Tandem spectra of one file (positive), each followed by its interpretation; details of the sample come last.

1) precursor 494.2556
126.0257:100 333.2207:63[C24H29O+] 208.0645:59[C7H14NO4S+] 157.1030:41[C12H13+] 223.1491:35[C17H19+] 197.1304:29 195.1160:27[C15H15+] 209.1375:26 476.2353:22 235.1475:21[C18H19+] 305.2278:20 183.1171:19[C14H15+] 351.2301:19[C24H31O2+] 189.1326:19[C10H21OS+]
Call: Composition C26H40NO6S+; not identified further. Likely class: Steroids and steroid derivatives. Observed at 3.3 min.

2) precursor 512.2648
478.2595:100 126.0244:43[C2H8NO3S+] 224.0598:34[C7H14NO5S+] 253.1989:32 213.1682:25[C13H25S+] 479.2638:24 335.2379:23[C24H31O+] 199.1488:20[C15H19+] 211.1500:20[C16H19+] 333.2211:19[C24H29O+] 206.0489:18[C7H12NO4S+] 208.0642:17[C7H14NO4S+] 197.1347:17 307.2447:16
Call: Composition C26H42NO7S+; not identified further. A better scan would help confirm this. Observed at 3.5 min.

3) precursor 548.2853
126.0246:100 333.2227:80 476.2438:76[C26H38NO5S+ (H8O4 lost)] 460.2512:74 208.0624:69[C10H10NO4+] 351.2337:59 335.2347:53 458.2343:40 197.1329:35[C15H17+] 478.2610:34 461.2546:30 305.2246:29[C23H29+] 251.1809:26[C19H23+] 223.1511:26
Call: Tentative composition C26H46NO9S+. This ion alone may not settle the call. Observed at 3.5 min.

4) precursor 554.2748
289.1419:100 148.0083:99[C4H6NO3S+] 429.2634:29 500.2460:19 291.1605:19 518.2421:16 536.2675:15[C26H43NNaO7S+ (H2O lost)] 290.1352:14 482.2399:12 554.2765:9[C26H45NNaO8S+ precursor] 411.2554:9 430.2626:8 500.1914:8 287.1147:7
Call: C26H45NNaO8S+; most likely C26H45NO8S as [M+Na]+. No structure assigned. Likely class: Steroids and steroid derivatives. A better scan would help confirm this. Observed at 3.6 min.
Possible structures for C26H45NO8S [M+Na]+ (probability): CC(CCC(=O)NCCS(=O)(=O)O)C1CCC2C3C(O)C(O)C4CC(O)CCC4(C)C3CC(O)C12C (in silico), p=6%; CC(CCC(=O)NCCS(=O)(=O)O)C1CCC2(O)C3C(O)CC4CC(O)CC(O)C4(C)C3CCC12C, p=5%; CC(CCC(=O)NCCS(=O)(=O)O)C1CCC2C3C(O)CC4C(O)C(O)CCC4(C)C3CC(O)C12C, p=4%; CC(CCC(=O)NCCS(=O)(=O)O)C1C(O)CC2C3C(O)CC4CC(O)CCC4(C)C3CC(O)C21C (in silico), p=3%; something else, p=82%

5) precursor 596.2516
462.2687:100 337.2506:80[C24H33O+] 227.1431:40[C16H19O+] 208.0658:40[C7H14NO4S+] 319.2381:31 126.0249:27 463.2634:26 209.1330:24[C16H17+] 338.2563:21 213.1674:20[C13H25S+] 199.1472:18[C15H19+] 227.1782:16[C17H23+] 211.1536:13[C13H23S+] 241.1925:12
Call: [M+H]+ of C26H45NO10S2; a weak lead is 3-Sulfocholyltaurine, CC(CCC(=O)NCCS(=O)(=O)O)C1CCC2C3C(O)CC4CC(OS(=O)(=O)O)CCC4(C)C3CC(O)C12C or something close to it. Observed at 3.6 min.
Possible structures for C26H45NO10S2 [M+H]+ (probability): 3-Sulfocholyltaurine, CC(CCC(=O)NCCS(=O)(=O)O)C1CCC2C3C(O)CC4CC(OS(=O)(=O)O)CCC4(C)C3CC(O)C12C, p=40%; CC(CCC(=O)NCCS(=O)(=O)O)C1CCC2C3C(OS(=O)(=O)O)CC4CC(O)CCC4(C)C3CC(O)C12C, p=13%; CC(CCC(=O)NCCS(=O)(=O)O)C1CCC2C3C(OS(=O)(=O)O)C(O)C4CC(O)CCC4(C)C3CCC12C, p=6%; something else, p=41%

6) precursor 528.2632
126.0250:100 333.2216:88[C24H29O+] 476.2491:61 227.1461:58 351.2306:49[C24H31O2+] 209.1337:48[C16H17+] 478.2623:48 199.1529:41[C12H23S+] 305.2287:35 208.0621:33[C10H10NO4+] 157.1037:31 224.0616:31[C7H14NO5S+] 277.1854:31[C14H29O3S+] 289.1345:31
Call: Tentative composition C26H42NO8S+. Likely class: Steroids and steroid derivatives. A better scan would help confirm this. Observed at 3.6 min.

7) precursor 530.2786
126.0248:100 478.2601:85 208.0638:72 197.1345:65[C15H17+] 335.2359:62[C24H31O+] 351.2292:56 333.2223:55[C24H29O+] 476.2423:53 209.1347:47 277.1687:46 277.1445:41[C16H21O4+] 224.0590:38 460.2484:38 199.1503:35
Call: C26H44NO8S+; most likely C26H43NO8S as [M+H]+. No structure assigned. Likely class: Steroids and steroid derivatives. Observed at 3.6 min.

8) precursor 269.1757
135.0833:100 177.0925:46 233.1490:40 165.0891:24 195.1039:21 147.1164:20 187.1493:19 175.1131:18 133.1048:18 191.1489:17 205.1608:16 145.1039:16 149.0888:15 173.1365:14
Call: C15H25O4+; most likely C15H24O4 as [M+H]+. No structure assigned. Some main peaks are unassigned, so the spectrum may be mixed. Observed at 3.8 min.

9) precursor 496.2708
126.0255:100 335.2349:80[C24H31O+] 209.1347:62 227.1450:59 157.1039:51[C9H17S+] 317.2283:46 208.0661:45[C7H14NO4S+] 211.1495:42[C16H19+] 197.1352:40 159.1198:38[C9H19S+] 225.1653:33[C17H21+] 183.1178:29[C14H15+] 199.1485:29[C15H19+] 460.2555:27[C26H38NO4S+ (2 H2O lost)]
Call: C26H42NO6S+; most likely C26H45NO8S as [M+H-2H2O]+. No structure assigned. Likely class: Steroids and steroid derivatives. Observed at 3.8 min.

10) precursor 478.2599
208.0660:100[C7H14NO4S+] 335.2378:69[C24H31O+] 227.1447:65[C16H19O+] 157.1049:63[C9H17S+] 126.0241:60[C2H8NO3S+] 211.1503:49 199.1506:45 197.1293:44 209.1303:40 317.2268:34[C24H29+] 462.2650:31 147.1193:30 183.1176:30[C14H15+] 225.1642:30[C17H21+]
Call: Tentative composition C26H40NO5S+. Observed at 3.8 min.

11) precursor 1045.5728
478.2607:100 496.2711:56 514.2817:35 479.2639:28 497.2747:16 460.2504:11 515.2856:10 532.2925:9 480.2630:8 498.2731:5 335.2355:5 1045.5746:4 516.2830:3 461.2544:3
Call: Tentative composition C52H89N2O15S2+. This ion alone may not settle the call. Observed at 3.9 min.

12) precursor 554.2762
148.0076:100[C4H6NO3S+] 500.2419:90 518.2523:56 536.2711:36[C26H43NNaO7S+ (H2O lost)] 501.2489:33 552.2300:25 519.2571:25 365.2449:19 478.2611:19 554.2716:16 537.2648:15 383.2592:12 502.2390:11 482.2218:11
Call: [M+Na]+ of C26H45NO8S; a weak lead is CC(CC(O)C(=O)NCCS(=O)(=O)O)C1CCC2C3C(O)CC4CC(O)CCC4(C)C3CC(O)C12C or something close to it. Likely class: Steroids and steroid derivatives. Observed at 4.0 min.
Possible structures for C26H45NO8S [M+Na]+ (probability): CC(CC(O)C(=O)NCCS(=O)(=O)O)C1CCC2C3C(O)CC4CC(O)CCC4(C)C3CC(O)C12C, p=39%; CC(CC(O)C(=O)NCCS(=O)(=O)O)C1CC(O)C2C3C(O)CC4CC(O)CCC4(C)C3CCC12C, p=5%; something else, p=56%

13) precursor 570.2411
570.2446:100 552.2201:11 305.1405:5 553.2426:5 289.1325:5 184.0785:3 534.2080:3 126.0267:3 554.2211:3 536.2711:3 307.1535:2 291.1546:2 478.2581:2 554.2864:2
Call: Unknown. Observed at 4.0 min.

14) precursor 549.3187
478.2600:100[C26H40NO5S+ (H9NO3 lost)] 479.2642:36 253.1966:34[C19H25+] 126.0256:24 148.0075:21[C4H6NO3S+] 460.2428:18[C22H38NO7S+ (C4H11NO lost)] 335.2434:17 213.1625:17 534.2055:14 307.2364:14 197.1314:13 227.1812:13[C17H23+] 283.2436:12 496.2735:11[C26H42NO6S+ (2 H2O + NH3 lost)]
Call: Tentative composition C26H49N2O8S+. This ion alone may not settle the call. Observed at 4.1 min.

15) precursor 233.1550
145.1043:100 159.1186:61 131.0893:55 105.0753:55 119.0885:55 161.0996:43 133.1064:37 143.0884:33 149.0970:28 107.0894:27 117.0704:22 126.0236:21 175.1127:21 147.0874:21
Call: Unknown. Observed at 4.2 min.

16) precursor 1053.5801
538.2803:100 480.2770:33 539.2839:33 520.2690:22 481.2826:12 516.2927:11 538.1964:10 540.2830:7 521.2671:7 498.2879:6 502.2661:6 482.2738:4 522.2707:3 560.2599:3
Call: Composition C52H90N2NaO14S2+; not identified further. Some main peaks are unassigned, so the spectrum may be mixed. Observed at 4.5 min.

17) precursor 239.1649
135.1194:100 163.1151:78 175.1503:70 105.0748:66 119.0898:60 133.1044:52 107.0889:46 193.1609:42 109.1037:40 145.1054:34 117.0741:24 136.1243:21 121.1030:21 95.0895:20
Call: Tentative composition C14H23O3+. Some main peaks are unassigned, so the spectrum may be mixed. Observed at 4.6 min.

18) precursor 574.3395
126.0250:100 520.3033:68 521.3111:45[C26H49O8S+ (C3H3N lost)] 275.1623:36 395.2886:31 255.2147:23 522.3154:16 215.1792:14[C16H23+] 277.1428:13[C16H21O4+] 281.2289:13 241.1873:13 253.1957:13[C19H25+] 377.2943:12 159.1209:12[C9H19S+]
Call: Tentative composition C29H52NO8S+. Likely class: Steroids and steroid derivatives. Observed at 4.6 min.

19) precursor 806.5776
341.2460:100[C23H33O2+] 359.2569:79[C23H35O3+] 342.2469:20 360.2607:17 412.3043:15 377.2679:14[C23H37O4+] 323.2389:5[C23H31O+] 417.2637:5 378.2702:5 413.3065:4 343.2485:3 361.2607:3 354.2773:3 281.2310:2
Call: Tentative composition C46H80NO10+. This ion alone may not settle the call. Observed at 4.6 min.

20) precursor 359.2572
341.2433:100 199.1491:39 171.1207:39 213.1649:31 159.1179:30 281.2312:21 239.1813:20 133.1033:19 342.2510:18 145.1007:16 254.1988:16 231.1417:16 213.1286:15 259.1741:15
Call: [M+H-2H2O]+ of C23H38O5, probably Norcholic acid, CC(CC(=O)O)C1CCC2C3C(O)CC4CC(O)CCC4(C)C3CC(O)C12C. Observed at 4.6 min.

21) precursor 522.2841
148.0069:100[C4H6NO3S+] 486.2586:36 397.2654:25[C19H41O6S+] 504.2640:17 487.2686:16 287.1243:15[C15H20NaO4+] 275.1600:13[C15H24NaO3+] 273.1466:11[C15H22NaO3+] 361.2464:7 271.1342:6 398.2708:6 257.1553:6 289.1375:6 522.2795:5
Call: [M+Na]+ of C26H45NO6S; a weak lead is Taurochenodeoxycholic acid, CC(CCC(=O)NCCS(=O)(=O)O)C1CCC2C3C(O)CC4CC(O)CCC4(C)C3CCC12C or something close to it. Observed at 4.8 min.
Possible structures for C26H45NO6S [M+Na]+ (probability): Taurodeoxycholic acid, CC(CCC(=O)NCCS(=O)(=O)O)C1CCC2C3CCC4CC(O)CCC4(C)C3CC(O)C12C, p=28%; Taurochenodeoxycholic acid, CC(CCC(=O)NCCS(=O)(=O)O)C1CCC2C3C(O)CC4CC(O)CCC4(C)C3CCC12C, p=5%; CC(CCC(=O)NCCS(=O)(=O)O)C1CCC2C1C(C)CC1C2C(O)CC2CC(O)CCC21C, p=3%; something else, p=64%

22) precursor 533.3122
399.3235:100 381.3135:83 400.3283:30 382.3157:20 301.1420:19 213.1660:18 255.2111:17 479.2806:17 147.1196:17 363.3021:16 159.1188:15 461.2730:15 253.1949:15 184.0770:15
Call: Composition C27H49O8S+; not identified further. Some main peaks are unassigned, so the spectrum may be mixed. Observed at 4.9 min.

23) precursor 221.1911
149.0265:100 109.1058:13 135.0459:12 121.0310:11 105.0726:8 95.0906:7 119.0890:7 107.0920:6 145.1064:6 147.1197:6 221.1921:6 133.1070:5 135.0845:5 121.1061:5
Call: Tentative composition C15H25O+. A better scan would help confirm this. Some main peaks are unassigned, so the spectrum may be mixed. Observed at 4.9 min.

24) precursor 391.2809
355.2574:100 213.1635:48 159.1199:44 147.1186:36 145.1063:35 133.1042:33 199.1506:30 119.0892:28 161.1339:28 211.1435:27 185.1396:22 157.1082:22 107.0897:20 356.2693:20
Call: Tentative composition C24H39O4+. Some main peaks are unassigned, so the spectrum may be mixed. Observed at 4.9 min.

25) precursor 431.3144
413.3024:100[C27H41O3+ (H2O lost)] 145.1048:36 159.1186:32[C12H15+] 227.1812:29[C17H23+] 213.1642:26[C16H21+] 414.3108:23 171.1208:22 305.2101:20[C19H29O3+] 173.1339:19[C13H17+] 199.1497:18[C15H19+] 161.1358:18 255.2032:17 285.1857:16[C19H25O2+] 119.0879:15[C9H11+]
Call: [M+H-2H2O]+ of C27H46O6; probably CC(CCCC(CO)C(=O)O)C1CCC2C3C(O)CC4CC(O)CCC4(C)C3CC(O)C12C or a near isomer. Likely class: Steroids and steroid derivatives. Observed at 5.0 min.
Possible structures for C27H46O6 [M+H-2H2O]+ (probability): CC(CCCC(CO)C(=O)O)C1CCC2C3C(O)CC4CC(O)CCC4(C)C3CC(O)C12C, p=31%; CC(CCC(O)C(C)C(=O)O)C1CCC2C3C(O)CC4CC(O)CCC4(C)C3CC(O)C12C, p=7%; CC(CC(O)CC(C)C1CCC2C3C(O)CC4CC(O)CCC4(C)C3CC(O)C12C)C(=O)O, p=4%; something else, p=58%

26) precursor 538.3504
184.0752:100 104.1105:19 289.1398:11 275.1660:9[C17H23O3+] 185.0843:8 303.1920:8 520.3332:7 305.1743:7 245.1577:7[C16H21O2+] 275.1391:7 273.1461:6[C10H26O6P+] 502.2641:6 257.1415:6[C13H21O5+] 520.2853:6
Call: Tentative composition C26H53NO8P+. Likely class: Glycerophospholipids. Observed at 5.1 min.

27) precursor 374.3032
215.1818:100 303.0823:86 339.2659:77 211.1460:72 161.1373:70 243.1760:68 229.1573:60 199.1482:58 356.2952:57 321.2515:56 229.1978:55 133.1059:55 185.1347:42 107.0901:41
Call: Tentative composition C24H40NO2+. Some main peaks are unassigned, so the spectrum may be mixed. Observed at 5.2 min.

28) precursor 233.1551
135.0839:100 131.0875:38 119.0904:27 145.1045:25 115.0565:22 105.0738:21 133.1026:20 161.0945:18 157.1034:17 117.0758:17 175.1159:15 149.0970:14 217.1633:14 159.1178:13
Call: Tentative composition C15H21O2+. Some main peaks are unassigned, so the spectrum may be mixed. Observed at 5.2 min.

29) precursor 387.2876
369.2778:100[C25H37O2+ (H2O lost)] 199.1490:65[C15H19+] 159.1201:46 213.1651:38[C16H21+] 185.1347:36[C14H17+] 133.1027:33[C10H13+] 107.0908:33 157.1045:31 211.1459:29 145.1068:28 227.1449:27[C16H19O+] 241.2001:26 115.0788:25 183.1190:24[C14H15+]
Call: [M+H-2H2O]+ of C25H42O5, probably Cholic Acid, Methyl Ester, COC(=O)CCC(C)C1CCC2C3C(O)CC4CC(O)CCC4(C)C3CC(O)C12C. Likely class: Steroids and steroid derivatives. Observed at 5.3 min.
Possible structures for C25H42O5 [M+H-2H2O]+ (probability): Cholic Acid, Methyl Ester, COC(=O)CCC(C)C1CCC2C3C(O)CC4CC(O)CCC4(C)C3CC(O)C12C, p=89%; something else, p=11%

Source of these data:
Source given for the study: animalia
Instrument: maXis
Preparation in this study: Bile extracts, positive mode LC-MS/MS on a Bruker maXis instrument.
Material: bile
Method: positive mode LC-MS/MS, maXis
Project: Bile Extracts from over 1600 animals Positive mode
Keywords: Bile Acids, Animals, Bile Salts
